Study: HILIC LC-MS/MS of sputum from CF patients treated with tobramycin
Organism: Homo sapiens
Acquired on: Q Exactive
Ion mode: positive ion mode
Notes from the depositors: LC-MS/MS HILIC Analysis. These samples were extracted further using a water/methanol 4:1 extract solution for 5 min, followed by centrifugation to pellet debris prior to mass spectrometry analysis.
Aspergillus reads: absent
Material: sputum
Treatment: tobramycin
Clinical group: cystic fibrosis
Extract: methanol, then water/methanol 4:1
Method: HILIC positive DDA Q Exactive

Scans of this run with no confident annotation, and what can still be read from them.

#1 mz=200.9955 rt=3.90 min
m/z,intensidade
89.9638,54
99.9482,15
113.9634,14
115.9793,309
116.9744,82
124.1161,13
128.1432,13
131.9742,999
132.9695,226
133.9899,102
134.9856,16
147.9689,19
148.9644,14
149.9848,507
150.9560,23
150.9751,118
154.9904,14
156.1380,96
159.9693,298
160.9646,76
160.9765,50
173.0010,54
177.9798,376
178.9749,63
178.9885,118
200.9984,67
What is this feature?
Reads as inorganic or metal-containing ion.

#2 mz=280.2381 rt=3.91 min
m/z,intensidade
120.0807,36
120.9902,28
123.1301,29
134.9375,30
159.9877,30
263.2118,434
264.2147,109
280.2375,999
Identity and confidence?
C16H30N3O+; most likely C16H29N3O as [M+H]+. No structure assigned. This scan alone may not settle the call.
Peak assignments: m/z 280.2375 C16H30N3O+ (precursor); m/z 263.2118 C16H27N2O+ loss of NH3; m/z 120.0807 C8H10N+ loss of C8H20N2O

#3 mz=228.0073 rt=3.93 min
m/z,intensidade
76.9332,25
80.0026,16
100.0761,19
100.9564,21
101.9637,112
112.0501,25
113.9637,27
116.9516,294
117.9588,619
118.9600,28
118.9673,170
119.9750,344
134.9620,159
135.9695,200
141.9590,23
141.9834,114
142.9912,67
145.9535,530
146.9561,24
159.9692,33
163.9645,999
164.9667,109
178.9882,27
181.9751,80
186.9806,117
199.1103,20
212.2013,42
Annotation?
Reads as inorganic or metal-containing ion.

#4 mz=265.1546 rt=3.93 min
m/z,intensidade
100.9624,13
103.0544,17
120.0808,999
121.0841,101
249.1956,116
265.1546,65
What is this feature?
Tentatively Phenylalanylvaline, CC(C)C(NC(=O)C(N)Cc1ccccc1)C(=O)O or a related isomer (C14H20N2O3, [M+H]+). Likely class: Carboxylic acids and derivatives.
Chance of each structure for C14H20N2O3 [M+H]+: Phenylalanylvaline, CC(C)C(NC(=O)C(N)Cc1ccccc1)C(=O)O (43%); other (57%)
Peak assignments: m/z 265.1546 C14H21N2O3+ (precursor); m/z 120.0808 C8H10N+ loss of C6H11NO3

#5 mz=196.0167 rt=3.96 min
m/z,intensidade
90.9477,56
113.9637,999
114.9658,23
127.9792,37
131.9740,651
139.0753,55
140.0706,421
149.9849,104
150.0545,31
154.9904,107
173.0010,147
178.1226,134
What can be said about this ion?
Reads as inorganic or metal-containing ion.

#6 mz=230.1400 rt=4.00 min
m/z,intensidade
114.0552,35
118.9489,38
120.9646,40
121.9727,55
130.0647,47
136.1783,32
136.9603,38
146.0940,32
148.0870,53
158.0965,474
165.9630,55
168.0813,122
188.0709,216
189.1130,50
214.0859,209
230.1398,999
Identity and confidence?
Tentative composition C12H16N5+. This scan alone may not settle the call.

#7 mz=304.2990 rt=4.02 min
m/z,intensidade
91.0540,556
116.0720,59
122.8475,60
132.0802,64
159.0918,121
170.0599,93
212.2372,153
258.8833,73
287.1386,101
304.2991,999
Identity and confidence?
Tentatively Benzododecinium, CCCCCCCCCCCC[N+](C)(C)Cc1ccccc1 or a related isomer (C21H38N, [M]+).
Chance of each structure for C21H38N [M]+: Benzododecinium, CCCCCCCCCCCC[N+](C)(C)Cc1ccccc1 (56%); other (44%)
Peak assignments: m/z 304.2991 C21H38N+ (precursor); m/z 212.2372 C14H30N+ loss of C7H8; m/z 91.0540 C7H7+

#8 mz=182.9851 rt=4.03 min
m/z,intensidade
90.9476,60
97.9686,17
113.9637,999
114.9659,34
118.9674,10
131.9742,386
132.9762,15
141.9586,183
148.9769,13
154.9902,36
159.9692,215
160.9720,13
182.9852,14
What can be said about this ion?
Reads as inorganic or metal-containing ion.

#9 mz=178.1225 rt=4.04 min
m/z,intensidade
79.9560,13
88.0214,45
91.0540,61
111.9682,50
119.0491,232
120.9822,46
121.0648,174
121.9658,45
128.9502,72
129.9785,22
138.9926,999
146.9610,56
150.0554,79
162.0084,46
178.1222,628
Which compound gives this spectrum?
Tentative composition C11H16NO+.

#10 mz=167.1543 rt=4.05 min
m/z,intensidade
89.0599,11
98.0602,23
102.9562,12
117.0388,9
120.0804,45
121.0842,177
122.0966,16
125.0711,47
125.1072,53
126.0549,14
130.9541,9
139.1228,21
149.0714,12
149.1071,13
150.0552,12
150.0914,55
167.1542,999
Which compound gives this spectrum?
The ion is C10H19N2+. This scan alone may not settle the call.

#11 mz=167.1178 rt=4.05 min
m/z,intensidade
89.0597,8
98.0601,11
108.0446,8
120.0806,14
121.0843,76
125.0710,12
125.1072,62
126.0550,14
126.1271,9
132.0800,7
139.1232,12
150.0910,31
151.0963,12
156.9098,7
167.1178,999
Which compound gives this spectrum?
The ion is C9H15N2O+.
Peak assignments: m/z 167.1178 C9H15N2O+ (precursor); m/z 150.0910 C9H12NO+ loss of NH3; m/z 139.1232 C8H15N2+ loss of CO; m/z 132.0800 C9H10N+ loss of H2O + NH3; m/z 125.1072 C7H13N2+ loss of C2H2O; m/z 125.0710 C6H9N2O+ loss of C3H6; m/z 120.0806 C8H10N+ loss of CH5NO; m/z 108.0446 C6H6NO+ loss of C3H9N; m/z 98.0601 C5H8NO+ loss of C4H7N

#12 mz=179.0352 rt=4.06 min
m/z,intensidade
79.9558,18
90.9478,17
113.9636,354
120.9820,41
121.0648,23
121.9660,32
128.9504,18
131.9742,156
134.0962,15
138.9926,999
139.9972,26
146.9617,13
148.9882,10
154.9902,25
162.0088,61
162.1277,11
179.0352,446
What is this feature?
Reads as iron adduct ion (FeC3H13N3O2+).

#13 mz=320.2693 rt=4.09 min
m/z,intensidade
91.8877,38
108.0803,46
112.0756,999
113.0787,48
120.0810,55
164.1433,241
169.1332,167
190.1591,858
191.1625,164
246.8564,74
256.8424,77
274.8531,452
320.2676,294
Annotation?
Fragments with one fitting formula: 169.1332 C9H17N2O+, 164.1433 C11H18N+, 120.0810 C8H10N+, 112.0756 C6H10NO+. Formula: undetermined. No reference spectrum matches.

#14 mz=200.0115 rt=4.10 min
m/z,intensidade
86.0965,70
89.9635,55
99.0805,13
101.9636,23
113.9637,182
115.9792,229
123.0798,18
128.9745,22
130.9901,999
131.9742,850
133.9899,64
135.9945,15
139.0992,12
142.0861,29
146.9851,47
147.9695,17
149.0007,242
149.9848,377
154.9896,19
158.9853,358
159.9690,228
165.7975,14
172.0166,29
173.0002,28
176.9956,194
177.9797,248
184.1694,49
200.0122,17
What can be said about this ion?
Reads as iron adduct ion (FeC5H10N3O2+).

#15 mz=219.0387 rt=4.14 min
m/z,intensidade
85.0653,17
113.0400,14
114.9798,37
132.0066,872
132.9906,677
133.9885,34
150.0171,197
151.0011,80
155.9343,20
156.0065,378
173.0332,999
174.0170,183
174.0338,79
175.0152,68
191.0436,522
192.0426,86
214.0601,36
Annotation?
Precursor loses CO to 191.0436, CH3NO to 174.0170, CH2O2 to 173.0332. Formula: undetermined. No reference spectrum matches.

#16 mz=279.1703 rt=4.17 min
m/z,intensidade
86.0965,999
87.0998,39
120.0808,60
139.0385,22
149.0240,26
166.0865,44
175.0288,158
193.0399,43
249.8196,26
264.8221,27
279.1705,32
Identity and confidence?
Tentatively H-Leu-Phe-OH, CC(C)CC(N)C(=O)NC(Cc1ccccc1)C(=O)O or a related isomer (C15H22N2O3, [M+H]+). Likely class: Carboxylic acids and derivatives.
Chance of each structure for C15H22N2O3 [M+H]+: H-Leu-Phe-OH, CC(C)CC(N)C(=O)NC(Cc1ccccc1)C(=O)O (50%); H-Ile-Phe, CCC(C)C(N)C(=O)NC(Cc1ccccc1)C(=O)O (6%); other (44%)
Peak assignments: m/z 279.1705 C15H23N2O3+ (precursor); m/z 166.0865 C9H12NO2+ loss of C6H11NO; m/z 120.0808 C8H10N+ loss of C7H13NO3; m/z 86.0965 C5H12N+ loss of C10H11NO3

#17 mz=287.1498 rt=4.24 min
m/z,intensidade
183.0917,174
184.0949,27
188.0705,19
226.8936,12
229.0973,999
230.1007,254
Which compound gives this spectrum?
Candidate ion formulas, none certain: C15H19N4O2+ (score 0.49, explains 74%). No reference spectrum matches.

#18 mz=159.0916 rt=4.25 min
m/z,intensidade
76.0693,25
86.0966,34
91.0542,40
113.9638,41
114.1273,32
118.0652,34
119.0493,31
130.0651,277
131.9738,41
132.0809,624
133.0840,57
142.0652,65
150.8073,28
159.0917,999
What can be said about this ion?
C10H11N2+; most likely C10H10N2 as [M+H]+. No structure assigned.
Chance of each structure for C10H10N2 [M+H]+: 1,2,3,4-tetrahydropyrrolo[2,3-b]indole, c1ccc2c3c([nH]c2c1)NCC3 (14%); other (86%)
Peak assignments: m/z 159.0917 C10H11N2+ (precursor); m/z 142.0652 C10H8N+ loss of NH3; m/z 132.0809 C9H10N+ loss of HCN; m/z 130.0651 C9H8N+ loss of CH3N; m/z 118.0652 C8H8N+ loss of C2H3N; m/z 91.0542 C7H7+ loss of C3H4N2

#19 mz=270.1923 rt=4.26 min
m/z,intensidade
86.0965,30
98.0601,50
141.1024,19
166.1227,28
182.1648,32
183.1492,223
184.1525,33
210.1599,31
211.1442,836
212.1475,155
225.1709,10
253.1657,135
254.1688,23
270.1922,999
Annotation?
Tentatively cyclo(L-Leu-Arg), CC(C)CC1NC(=O)C(CCCNC(=N)N)NC1=O or a related isomer (C12H23N5O2, [M+H]+). Likely class: Carboxylic acids and derivatives.
Chance of each structure for C12H23N5O2 [M+H]+: cyclo(L-Leu-Arg), CC(C)CC1NC(=O)C(CCCNC(=N)N)NC1=O (36%); CCC(C)C1NC(=O)C(CCCNC(=N)N)NC1=O (in silico) (8%); other (56%)
Peak assignments: m/z 270.1922 C12H24N5O2+ (precursor); m/z 253.1657 C12H21N4O2+ loss of NH3; m/z 211.1442 C11H19N2O2+ loss of CH5N3; m/z 183.1492 C10H19N2O+ loss of C2H5N3O; m/z 98.0601 C5H8NO+ loss of C7H16N4O
